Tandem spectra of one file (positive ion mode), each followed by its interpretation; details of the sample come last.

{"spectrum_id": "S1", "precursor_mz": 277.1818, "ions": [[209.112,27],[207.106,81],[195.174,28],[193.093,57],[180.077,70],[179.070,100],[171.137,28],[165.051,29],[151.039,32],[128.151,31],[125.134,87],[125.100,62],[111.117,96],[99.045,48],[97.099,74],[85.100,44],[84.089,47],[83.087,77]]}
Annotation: Best ion formula, uncertain: C14H29O3S+. A better scan would help confirm this. Much of the strong signal is not assigned to this ion. Observed at 4.8 min.

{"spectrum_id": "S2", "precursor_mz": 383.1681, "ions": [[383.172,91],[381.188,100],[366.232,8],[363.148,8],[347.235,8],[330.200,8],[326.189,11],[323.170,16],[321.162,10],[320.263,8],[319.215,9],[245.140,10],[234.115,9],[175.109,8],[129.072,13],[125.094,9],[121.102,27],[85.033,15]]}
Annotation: Small ions: 121.102 C9H13+. Observed at 4.7 min.

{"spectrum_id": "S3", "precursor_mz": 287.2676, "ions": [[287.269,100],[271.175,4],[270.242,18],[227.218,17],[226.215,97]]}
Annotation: Best ion formula, uncertain: C16H35N2O2+. A better scan would help confirm this. (p = 0.79). Observed at 4.5 min.
Annotated peaks: 226.215 C14H28NO+ loss of C2H7NO | 270.242 C16H32NO2+ loss of NH3 | 287.269 C16H35N2O2+ precursor

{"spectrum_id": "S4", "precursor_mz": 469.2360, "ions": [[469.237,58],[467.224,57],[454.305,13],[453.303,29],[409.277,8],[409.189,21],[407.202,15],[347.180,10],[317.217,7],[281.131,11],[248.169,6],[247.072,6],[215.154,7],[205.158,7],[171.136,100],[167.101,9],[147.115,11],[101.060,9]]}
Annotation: Tentative formulas, best first: C23H37N2O6S+, score 0.19. Observed at 4.9 min.

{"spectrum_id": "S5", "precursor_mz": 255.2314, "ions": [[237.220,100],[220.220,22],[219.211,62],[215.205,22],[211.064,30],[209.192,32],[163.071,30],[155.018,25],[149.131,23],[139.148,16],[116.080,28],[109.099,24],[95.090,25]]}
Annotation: Likely formula C16H30O2 ([M+H]+, ion C16H31O2+). Observed at 4.8 min.

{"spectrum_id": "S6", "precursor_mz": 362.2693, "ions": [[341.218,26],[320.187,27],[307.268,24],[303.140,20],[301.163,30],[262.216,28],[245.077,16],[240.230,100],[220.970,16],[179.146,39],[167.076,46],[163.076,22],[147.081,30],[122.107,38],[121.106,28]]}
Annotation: Best ion formula, uncertain: C22H36NO3+. Much of the strong signal is not assigned to this ion. Observed at 4.7 min.

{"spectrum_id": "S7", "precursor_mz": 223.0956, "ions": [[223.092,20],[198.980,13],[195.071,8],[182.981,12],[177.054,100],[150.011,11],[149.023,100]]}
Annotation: Tentatively Diethyl phthalate, CCOC(=O)c1ccccc1C(=O)OCC (C12H14O4, [M+H]+). (p = 0.61). Observed at 4.7 min.
Candidates for C12H14O4 [M+H]+, with the chance of each: Diethyl phthalate, CCOC(=O)c1ccccc1C(=O)OCC (0.61) | not listed (0.39)
Annotated peaks: 149.023 C8H5O3+ loss of C4H10O | 177.054 C10H9O3+ loss of C2H6O

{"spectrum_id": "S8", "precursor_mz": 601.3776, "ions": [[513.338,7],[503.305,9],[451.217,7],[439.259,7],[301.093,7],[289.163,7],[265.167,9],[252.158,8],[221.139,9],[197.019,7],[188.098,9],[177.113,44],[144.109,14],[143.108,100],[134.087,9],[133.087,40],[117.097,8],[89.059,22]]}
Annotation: Best ion formula, uncertain: C28H57O13+. (p = 0.63). Observed at 4.4 min.
Annotated peaks: 89.059 C4H9O2+ | 133.087 C6H13O3+ | 143.108 C8H15O2+ | 177.113 C8H17O4+ | 221.139 C10H21O5+ | 289.163 C14H25O6+ | 301.093 C13H17O8+ | 503.305 C22H47O12+ loss of C6H10O

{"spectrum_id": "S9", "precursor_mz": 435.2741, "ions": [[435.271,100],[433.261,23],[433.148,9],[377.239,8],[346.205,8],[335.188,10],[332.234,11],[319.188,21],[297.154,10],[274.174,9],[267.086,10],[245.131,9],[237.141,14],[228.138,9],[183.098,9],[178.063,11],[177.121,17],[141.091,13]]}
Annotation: Best ion formula, uncertain: C25H39O6+. A better scan would help confirm this. Observed at 4.6 min.

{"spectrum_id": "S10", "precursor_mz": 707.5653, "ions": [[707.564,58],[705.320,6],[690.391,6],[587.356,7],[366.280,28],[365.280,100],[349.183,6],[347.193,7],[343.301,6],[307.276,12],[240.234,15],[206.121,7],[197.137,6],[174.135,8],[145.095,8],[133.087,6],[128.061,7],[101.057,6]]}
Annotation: Ion formula C38H76N4NaO6+; adduct and structure open. A better scan would help confirm this. (p = 0.95). Observed at 4.6 min.
Annotated peaks: 197.137 C7H18N4NaO+ | 240.234 C15H30NO+ | 307.276 C19H35N2O+ | 343.301 C24H39O+ | 707.564 C38H76N4NaO6+ precursor

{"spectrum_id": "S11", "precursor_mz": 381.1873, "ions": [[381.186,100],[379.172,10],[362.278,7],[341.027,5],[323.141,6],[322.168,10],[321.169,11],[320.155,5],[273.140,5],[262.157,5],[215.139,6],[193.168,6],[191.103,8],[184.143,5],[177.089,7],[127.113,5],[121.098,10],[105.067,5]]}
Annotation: Best ion formula, uncertain: C18H30NaO7+. Observed at 4.7 min.

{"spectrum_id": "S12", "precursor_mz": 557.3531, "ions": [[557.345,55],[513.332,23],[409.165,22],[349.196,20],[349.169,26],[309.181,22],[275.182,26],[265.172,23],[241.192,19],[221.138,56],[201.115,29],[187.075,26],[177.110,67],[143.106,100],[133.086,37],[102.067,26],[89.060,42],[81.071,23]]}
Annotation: Small ions: 89.060 C4H9O2+, 81.071 C6H9+. Possible markers: 89.060 (polyethylene glycol unit). Observed at 4.4 min.

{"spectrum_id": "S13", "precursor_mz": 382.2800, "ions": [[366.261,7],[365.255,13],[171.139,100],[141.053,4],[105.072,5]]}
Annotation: Precursor loses NH3 to 365.255. Tentative formulas, best first: C18H40NO7+, score 0.62. The first would be C18H36O7 as [M+NH4]+. Assuming C18H40NO7+: fragment formulas: 365.255 C18H37O7+, 171.139 C10H19O2+. Observed at 4.9 min.

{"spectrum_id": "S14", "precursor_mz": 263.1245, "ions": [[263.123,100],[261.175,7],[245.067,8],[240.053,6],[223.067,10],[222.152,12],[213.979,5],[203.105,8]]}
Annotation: Best ion formula, uncertain: C13H20NaO4+. A better scan would help confirm this. Observed at 4.6 min.

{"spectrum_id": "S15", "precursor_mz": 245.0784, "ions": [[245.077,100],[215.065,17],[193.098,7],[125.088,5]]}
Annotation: Ion formula C12H14NaO4+; adduct and structure open. Another ion of the same compound would help confirm this. Observed at 4.7 min.

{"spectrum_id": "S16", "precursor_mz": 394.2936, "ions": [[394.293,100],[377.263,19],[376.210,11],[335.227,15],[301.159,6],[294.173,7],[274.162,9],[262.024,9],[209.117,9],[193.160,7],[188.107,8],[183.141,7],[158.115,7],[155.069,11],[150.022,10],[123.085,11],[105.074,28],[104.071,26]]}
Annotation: Best ion formula, uncertain: C23H40NO4+. A better scan would help confirm this. Observed at 4.7 min.

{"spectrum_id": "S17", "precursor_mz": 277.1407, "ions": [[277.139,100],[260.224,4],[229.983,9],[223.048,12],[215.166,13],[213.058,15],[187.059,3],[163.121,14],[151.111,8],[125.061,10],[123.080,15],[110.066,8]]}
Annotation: Best ion formula, uncertain: C14H22NaO4+. A better scan would help confirm this. Observed at 4.5 min.

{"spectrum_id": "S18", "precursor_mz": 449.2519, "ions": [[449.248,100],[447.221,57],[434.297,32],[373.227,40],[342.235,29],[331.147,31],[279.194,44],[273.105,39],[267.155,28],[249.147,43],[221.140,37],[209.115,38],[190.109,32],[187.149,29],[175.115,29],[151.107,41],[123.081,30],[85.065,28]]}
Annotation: Small ions: 151.107 C5H15N2O3+, 123.081 C8H11O+. Observed at 4.4 min.

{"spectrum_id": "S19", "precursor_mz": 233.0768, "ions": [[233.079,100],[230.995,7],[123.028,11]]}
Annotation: Best ion formula, uncertain: C11H14NaO4+. A better scan would help confirm this. Observed at 4.4 min.

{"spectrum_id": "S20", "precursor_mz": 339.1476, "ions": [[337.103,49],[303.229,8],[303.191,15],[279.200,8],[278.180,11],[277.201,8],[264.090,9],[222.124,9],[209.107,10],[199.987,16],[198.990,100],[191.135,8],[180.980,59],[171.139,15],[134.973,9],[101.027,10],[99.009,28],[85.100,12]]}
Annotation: Small ions: 171.139 C10H19O2+, 99.009 C4H3O3+, 85.100 C6H13+. Observed at 4.8 min.

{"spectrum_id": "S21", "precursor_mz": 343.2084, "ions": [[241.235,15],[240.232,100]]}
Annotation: Best ion formula, uncertain: C16H32NaO6+. Another ion of the same compound would help confirm this. Much of the strong signal is not assigned to this ion. Observed at 4.6 min.

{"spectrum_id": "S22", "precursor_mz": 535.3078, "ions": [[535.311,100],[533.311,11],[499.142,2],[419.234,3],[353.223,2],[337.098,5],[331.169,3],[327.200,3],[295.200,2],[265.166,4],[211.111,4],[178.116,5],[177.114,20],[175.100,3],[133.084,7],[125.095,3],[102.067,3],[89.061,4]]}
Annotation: Best ion formula, uncertain: C24H48NaO11+. Another ion of the same compound would help confirm this. Observed at 4.3 min.

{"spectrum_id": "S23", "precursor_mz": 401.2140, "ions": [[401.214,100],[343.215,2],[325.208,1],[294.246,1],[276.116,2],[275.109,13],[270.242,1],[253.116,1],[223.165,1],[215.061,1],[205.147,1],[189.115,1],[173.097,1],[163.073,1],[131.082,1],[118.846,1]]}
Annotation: Likely formula C18H34O8 ([M+Na]+, ion C18H34NaO8+). A better scan would help confirm this. (p = 0.91). Observed at 5.0 min.
Candidates for C18H34O8 [M+Na]+, with the chance of each: CCCCCCCC(=O)OCCOCCOCCOCCOCC(=O)O (0.41) | CCCCC(CC)C(=O)OCCOCCOCCOCCOCC(=O)O (0.17) | not listed (0.42)
Annotated peaks: 163.073 C8H12NaO2+ | 173.097 C12H13O+ | 275.109 C10H20NaO7+ | 401.214 C18H34NaO8+ precursor

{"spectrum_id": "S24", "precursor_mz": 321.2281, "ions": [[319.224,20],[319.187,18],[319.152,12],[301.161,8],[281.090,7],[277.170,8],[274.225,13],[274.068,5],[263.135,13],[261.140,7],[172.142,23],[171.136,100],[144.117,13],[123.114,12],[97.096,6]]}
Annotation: Ion formula C16H33O6+; adduct and structure open. A better scan would help confirm this. Much of the strong signal is not assigned to this ion. Observed at 4.9 min.

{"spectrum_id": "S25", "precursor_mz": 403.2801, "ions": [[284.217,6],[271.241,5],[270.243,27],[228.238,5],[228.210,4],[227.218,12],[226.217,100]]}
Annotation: Best ion formula, uncertain: C20H39N2O6+. (p = 0.67). Observed at 4.5 min.
Candidates for C20H38N2O6 [M+H]+, with the chance of each: CCCCCCCCCCCC(=O)N(CCO)CCN(CC(=O)O)CC(=O)O (0.28) | CCCCCCCCCCCC(=O)NCCN(CCOCC(=O)O)CC(=O)O (0.10) | not listed (0.62)
Annotated peaks: 226.217 C14H28NO+ | 270.243 C16H32NO2+

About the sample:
Organism: Homo sapiens
Mass spectrometer: maXis
Preparation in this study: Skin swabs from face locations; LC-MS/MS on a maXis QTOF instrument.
Time: day 1, 8 hours after first use
Treatment: Colgate facial cleanser
Material: facial skin swab
Title: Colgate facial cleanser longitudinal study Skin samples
Tags: Facial cleanser, skin, temporal
